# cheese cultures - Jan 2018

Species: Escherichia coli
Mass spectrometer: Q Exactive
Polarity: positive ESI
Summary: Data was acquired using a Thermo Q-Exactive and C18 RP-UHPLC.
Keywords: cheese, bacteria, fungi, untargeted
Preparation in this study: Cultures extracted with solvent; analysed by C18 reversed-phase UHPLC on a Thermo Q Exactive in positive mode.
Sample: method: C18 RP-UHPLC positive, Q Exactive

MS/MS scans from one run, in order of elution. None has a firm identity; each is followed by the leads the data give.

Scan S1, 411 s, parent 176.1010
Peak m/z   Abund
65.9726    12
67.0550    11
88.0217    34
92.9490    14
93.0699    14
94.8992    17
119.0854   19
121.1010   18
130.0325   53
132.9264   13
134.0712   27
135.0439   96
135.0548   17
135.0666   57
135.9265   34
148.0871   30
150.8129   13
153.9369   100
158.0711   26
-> No formula scored well. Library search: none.

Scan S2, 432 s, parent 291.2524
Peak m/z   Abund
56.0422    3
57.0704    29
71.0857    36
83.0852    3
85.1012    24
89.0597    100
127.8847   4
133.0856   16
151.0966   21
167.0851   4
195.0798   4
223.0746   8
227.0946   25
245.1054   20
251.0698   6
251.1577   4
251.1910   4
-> [M+H]+ of C16H34O4; probably 2-[2-(2-decoxyethoxy)ethoxy]ethanol, CCCCCCCCCCOCCOCCOCCO or a near isomer. Likely class: Organooxygen compounds.
Chance of each structure for C16H34O4 [M+H]+: 2-[2-(2-decoxyethoxy)ethoxy]ethanol, CCCCCCCCCCOCCOCCOCCO, p=71%; something else, p=29%
Assigned peaks: 151.0966 = C6H15O4+; 85.1012 = C6H13+; 71.0857 = C5H11+; 57.0704 = C4H9+

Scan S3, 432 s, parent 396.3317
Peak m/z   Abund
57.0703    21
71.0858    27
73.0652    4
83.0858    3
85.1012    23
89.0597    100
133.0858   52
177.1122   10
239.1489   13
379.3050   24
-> Tentatively 2-[2-[2-[2-(2-decoxyethoxy)ethoxy]ethoxy]ethoxy]ethanol, CCCCCCCCCCOCCOCCOCCOCCOCCO or a related isomer (C20H42O6, [M+NH4]+). Likely class: Organooxygen compounds.
Chance of each structure for C20H42O6 [M+NH4]+: 2-[2-[2-[2-(2-decoxyethoxy)ethoxy]ethoxy]ethoxy]ethanol, CCCCCCCCCCOCCOCCOCCOCCOCCO, p=53%; CCCCC(C)CCCCOCCOCCOCCOCCOCCO, p=6%; CCCCCCC(C)CCOCCOCCOCCOCCOCCO, p=5%; CC(C)CCCCCCCOCCOCCOCCOCCOCCO, p=4%; CCCCCC(C)CCCOCCOCCOCCOCCOCCO, p=4%; something else, p=28%
Assigned peaks: 379.3050 = C20H43O6+ loss of NH3; 239.1489 = C10H23O6+; 177.1122 = C8H17O4+; 133.0858 = C6H13O3+; 89.0597 = C4H9O2+; 85.1012 = C6H13+; 71.0858 = C5H11+; 57.0703 = C4H9+

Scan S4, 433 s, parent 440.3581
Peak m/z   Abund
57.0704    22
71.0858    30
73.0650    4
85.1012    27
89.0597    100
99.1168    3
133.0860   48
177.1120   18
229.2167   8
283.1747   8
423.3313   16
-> Tentatively CCCCCCCCCCOCCOCCOCCOCCOCCOCCO or a related isomer (C22H46O7, [M+NH4]+). Likely class: Organooxygen compounds.
Chance of each structure for C22H46O7 [M+NH4]+: CCCCCCCCCCOCCOCCOCCOCCOCCOCCO, p=64%; CC(C)CCCCCCCOCCOCCOCCOCCOCCOCCO, p=6%; something else, p=30%
Assigned peaks: 423.3313 = C22H47O7+ loss of NH3; 283.1747 = C12H27O7+; 229.2167 = C14H29O2+; 177.1120 = C8H17O4+; 133.0860 = C6H13O3+; 89.0597 = C4H9O2+; 85.1012 = C6H13+; 73.0650 = C4H9O+; 71.0858 = C5H11+; 57.0704 = C4H9+

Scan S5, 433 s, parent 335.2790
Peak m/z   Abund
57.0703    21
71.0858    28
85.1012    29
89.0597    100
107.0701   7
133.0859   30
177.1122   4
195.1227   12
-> Tentatively 2-[2-[2-(2-decoxyethoxy)ethoxy]ethoxy]ethanol, CCCCCCCCCCOCCOCCOCCOCCO or a related isomer (C18H38O5, [M+H]+). Likely class: Organooxygen compounds.
Chance of each structure for C18H38O5 [M+H]+: 2-[2-[2-(2-decoxyethoxy)ethoxy]ethoxy]ethanol, CCCCCCCCCCOCCOCCOCCOCCO, p=70%; something else, p=30%
Assigned peaks: 195.1227 = C8H19O5+; 107.0701 = C4H11O3+; 85.1012 = C6H13+; 71.0858 = C5H11+; 57.0703 = C4H9+

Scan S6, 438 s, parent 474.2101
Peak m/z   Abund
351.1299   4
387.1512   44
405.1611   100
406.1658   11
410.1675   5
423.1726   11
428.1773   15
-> Tentative formulas, best first: C18H37NO11P+ (score 0.14, explains 71%). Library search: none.

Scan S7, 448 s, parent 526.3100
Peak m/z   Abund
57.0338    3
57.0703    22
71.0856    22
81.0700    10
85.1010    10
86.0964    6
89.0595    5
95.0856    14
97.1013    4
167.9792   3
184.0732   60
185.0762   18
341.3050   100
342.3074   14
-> Fragments with one fitting formula: 95.0856 C7H11+, 86.0964 C5H12N+, 85.1010 C6H13+, 81.0700 C6H9+, 71.0856 C5H11+, 57.0703 C4H9+. No formula scored well. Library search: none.

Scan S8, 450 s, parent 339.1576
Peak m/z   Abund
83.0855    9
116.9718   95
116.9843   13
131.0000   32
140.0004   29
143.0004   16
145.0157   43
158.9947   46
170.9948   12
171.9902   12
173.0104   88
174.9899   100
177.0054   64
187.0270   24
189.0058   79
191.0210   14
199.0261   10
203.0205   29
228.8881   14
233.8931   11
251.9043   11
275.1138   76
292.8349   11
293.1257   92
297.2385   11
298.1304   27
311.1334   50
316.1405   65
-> Fragments with one fitting formula: 83.0855 C6H11+. No formula scored well. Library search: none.

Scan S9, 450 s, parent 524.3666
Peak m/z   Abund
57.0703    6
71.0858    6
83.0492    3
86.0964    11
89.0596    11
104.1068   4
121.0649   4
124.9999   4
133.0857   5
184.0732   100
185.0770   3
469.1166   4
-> Fragments with one fitting formula: 89.0596 C4H9O2+, 86.0964 C5H12N+, 71.0858 C5H11+, 57.0703 C4H9+. No formula scored well. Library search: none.

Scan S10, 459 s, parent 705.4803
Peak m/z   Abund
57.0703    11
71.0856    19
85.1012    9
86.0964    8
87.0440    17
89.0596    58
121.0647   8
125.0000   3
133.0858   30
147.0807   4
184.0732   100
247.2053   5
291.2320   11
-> Fragments with one fitting formula: 133.0858 C6H13O3+, 121.0647 C8H9O+, 89.0596 C4H9O2+, 87.0440 C4H7O2+, 86.0964 C5H12N+, 85.1012 C6H13+, 71.0856 C5H11+, 57.0703 C4H9+. Commonly read as 133.0858 (polyethylene glycol unit), 89.0596 (polyethylene glycol unit), though other structures fit. Tentative formulas, best first: C36H70N2O9P+ (score 0.10, explains 93%). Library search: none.

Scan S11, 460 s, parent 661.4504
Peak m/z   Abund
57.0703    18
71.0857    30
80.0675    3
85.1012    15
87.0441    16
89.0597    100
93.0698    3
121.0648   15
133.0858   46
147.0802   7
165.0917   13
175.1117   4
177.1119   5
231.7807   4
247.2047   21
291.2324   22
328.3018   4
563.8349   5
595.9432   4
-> Tentatively CCCCCCCCCc1ccc(OCCOCCOCCOCCOCCOCCOCCOCCOCCOCCO)cc1 or a related isomer (C35H64O11, [M+H]+). Likely class: Phenol ethers.
Chance of each structure for C35H64O11 [M+H]+: CCCCCCCCCc1ccc(OCCOCCOCCOCCOCCOCCOCCOCCOCCOCCO)cc1, p=33%; CC(C)CC(C)CC(C)c1ccc(OCCOCCOCCOCCOCCOCCOCCOCCOCCOCCO)cc1, p=8%; CC(C)C(C)CC(C)(C)c1ccc(OCCOCCOCCOCCOCCOCCOCCOCCOCCOCCO)cc1, p=6%; CCCCCCC(C)(C)c1ccc(OCCOCCOCCOCCOCCOCCOCCOCCOCCOCCO)cc1, p=4%; CCCCCCCCCc1ccccc1OCCOCCOCCOCCOCCOCCOCCOCCOCCOCCO, p=3%; something else, p=46%
Assigned peaks: 291.2324 = C19H31O2+; 247.2047 = C17H27O+; 177.1119 = C8H17O4+; 165.0917 = C10H13O2+; 147.0802 = C10H11O+; 133.0858 = C6H13O3+; 121.0648 = C8H9O+; 89.0597 = C4H9O2+; 87.0441 = C4H7O2+; 85.1012 = C6H13+; 71.0857 = C5H11+; 57.0703 = C4H9+

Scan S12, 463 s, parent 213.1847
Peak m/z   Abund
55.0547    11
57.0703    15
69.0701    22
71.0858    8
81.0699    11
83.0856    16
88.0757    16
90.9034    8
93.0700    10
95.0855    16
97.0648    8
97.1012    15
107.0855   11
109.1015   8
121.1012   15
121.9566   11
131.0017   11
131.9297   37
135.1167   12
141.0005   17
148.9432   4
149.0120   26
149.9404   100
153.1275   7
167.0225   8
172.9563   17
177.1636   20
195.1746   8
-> Ion formula C13H25O2+; adduct and structure open. Some main peaks are unassigned, so the spectrum may be mixed.

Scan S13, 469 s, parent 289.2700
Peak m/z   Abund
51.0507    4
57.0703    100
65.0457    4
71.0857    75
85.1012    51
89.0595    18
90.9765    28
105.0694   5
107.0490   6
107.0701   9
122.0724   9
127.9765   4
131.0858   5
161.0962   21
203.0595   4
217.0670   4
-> Fragments with one fitting formula: 89.0595 C4H9O2+, 85.1012 C6H13+, 71.0857 C5H11+, 57.0703 C4H9+. Commonly read as 89.0595 (polyethylene glycol unit), though other structures fit. No formula scored well. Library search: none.

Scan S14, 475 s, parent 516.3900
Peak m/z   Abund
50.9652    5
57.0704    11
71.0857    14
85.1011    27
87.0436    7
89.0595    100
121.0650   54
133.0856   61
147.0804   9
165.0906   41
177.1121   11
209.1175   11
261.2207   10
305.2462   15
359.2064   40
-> Tentatively CCCCCCCCCCc1ccc(OCCOCCOCCOCCOCCOCCO)cc1 or a related isomer (C28H50O7, [M+NH4]+).
Chance of each structure for C28H50O7 [M+NH4]+: CCCCCCCCCCc1ccc(OCCOCCOCCOCCOCCOCCO)cc1, p=30%; CCCCCCCC(C)(C)c1ccc(OCCOCCOCCOCCOCCOCCO)cc1 (in silico), p=3%; something else, p=67%
Assigned peaks: 359.2064 = C18H31O7+; 261.2207 = C18H29O+; 209.1175 = C12H17O3+; 165.0906 = C10H13O2+; 147.0804 = C10H11O+; 121.0650 = C8H9O+; 87.0436 = C4H7O2+; 85.1011 = C6H13+; 71.0857 = C5H11+; 57.0704 = C4H9+

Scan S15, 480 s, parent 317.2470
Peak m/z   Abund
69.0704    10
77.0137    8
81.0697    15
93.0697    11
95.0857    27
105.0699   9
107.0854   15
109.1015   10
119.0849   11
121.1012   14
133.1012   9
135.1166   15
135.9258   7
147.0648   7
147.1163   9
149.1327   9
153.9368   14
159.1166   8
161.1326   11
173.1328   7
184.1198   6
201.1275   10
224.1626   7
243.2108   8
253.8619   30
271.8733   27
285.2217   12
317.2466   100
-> Ion formula C21H33O2+; adduct and structure open.
Assigned peaks: 317.2466 = C21H33O2+ (precursor); 285.2217 = C20H29O+ loss of CH4O; 243.2108 = C18H27+ loss of C3H6O2; 201.1275 = C14H17O+; 173.1328 = C13H17+; 161.1326 = C12H17+; 159.1166 = C12H15+; 149.1327 = C11H17+; 147.1163 = C11H15+; 135.1166 = C10H15+; 133.1012 = C10H13+; 121.1012 = C9H13+; 119.0849 = C9H11+; 109.1015 = C8H13+; 107.0854 = C8H11+; 105.0699 = C8H9+; 95.0857 = C7H11+; 93.0697 = C7H9+; 81.0697 = C6H9+; 69.0704 = C5H9+

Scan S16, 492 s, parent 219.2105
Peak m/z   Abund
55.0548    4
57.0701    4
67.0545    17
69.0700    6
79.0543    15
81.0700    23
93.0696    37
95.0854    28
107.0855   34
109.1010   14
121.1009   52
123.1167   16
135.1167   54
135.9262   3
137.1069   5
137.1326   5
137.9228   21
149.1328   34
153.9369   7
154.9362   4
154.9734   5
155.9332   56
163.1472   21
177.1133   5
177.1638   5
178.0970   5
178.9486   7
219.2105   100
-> Ion formula C16H27+; adduct and structure open.
Assigned peaks: 219.2105 = C16H27+ (precursor); 177.1638 = C13H21+ loss of C3H6; 163.1472 = C12H19+ loss of C4H8; 149.1328 = C11H17+ loss of C5H10; 137.1326 = C10H17+ loss of C6H10; 135.1167 = C10H15+ loss of C6H12; 123.1167 = C9H15+ loss of C7H12; 121.1009 = C9H13+ loss of C7H14; 109.1010 = C8H13+; 107.0855 = C8H11+; 95.0854 = C7H11+; 93.0696 = C7H9+; 81.0700 = C6H9+; 79.0543 = C6H7+; 69.0700 = C5H9+; 67.0545 = C5H7+; 57.0701 = C4H9+; 55.0548 = C4H7+

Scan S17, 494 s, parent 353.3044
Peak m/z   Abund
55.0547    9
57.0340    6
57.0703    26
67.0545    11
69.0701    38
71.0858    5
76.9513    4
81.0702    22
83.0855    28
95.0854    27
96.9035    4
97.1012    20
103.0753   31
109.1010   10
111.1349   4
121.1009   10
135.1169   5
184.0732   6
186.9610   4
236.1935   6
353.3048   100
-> Likely the lipid MG 19:1 (C22H42O4, [M+H-H2O]+).
Assigned peaks: 353.3048 = C22H41O3+ (precursor); 135.1169 = C10H15+; 121.1009 = C9H13+; 109.1010 = C8H13+; 103.0753 = C5H11O2+; 97.1012 = C7H13+; 95.0854 = C7H11+; 83.0855 = C6H11+; 81.0702 = C6H9+; 71.0858 = C5H11+; 69.0701 = C5H9+; 67.0545 = C5H7+; 57.0703 = C4H9+; 57.0340 = C3H5O+; 55.0547 = C4H7+

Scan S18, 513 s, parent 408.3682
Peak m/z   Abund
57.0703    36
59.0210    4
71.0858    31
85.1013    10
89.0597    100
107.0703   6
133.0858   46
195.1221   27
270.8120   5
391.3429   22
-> Tentatively 2-[2-[2-(2-tetradecoxyethoxy)ethoxy]ethoxy]ethanol, CCCCCCCCCCCCCCOCCOCCOCCOCCO or a related isomer (C22H46O5, [M+NH4]+). Likely class: Organooxygen compounds.
Chance of each structure for C22H46O5 [M+NH4]+: 2-[2-[2-(2-tetradecoxyethoxy)ethoxy]ethoxy]ethanol, CCCCCCCCCCCCCCOCCOCCOCCOCCO, p=69%; something else, p=31%
Assigned peaks: 391.3429 = C22H47O5+ loss of NH3; 195.1221 = C8H19O5+; 107.0703 = C4H11O3+; 85.1013 = C6H13+; 71.0858 = C5H11+; 57.0703 = C4H9+

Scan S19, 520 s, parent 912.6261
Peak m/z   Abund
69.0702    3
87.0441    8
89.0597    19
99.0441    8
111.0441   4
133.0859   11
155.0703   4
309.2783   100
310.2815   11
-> Likely formula C46H86O16 ([M+NH4]+, ion C46H90NO16+).
Assigned peaks: 309.2783 = C20H37O2+; 155.0703 = C8H11O3+; 133.0859 = C6H13O3+; 111.0441 = C6H7O2+; 99.0441 = C5H7O2+; 89.0597 = C4H9O2+; 87.0441 = C4H7O2+
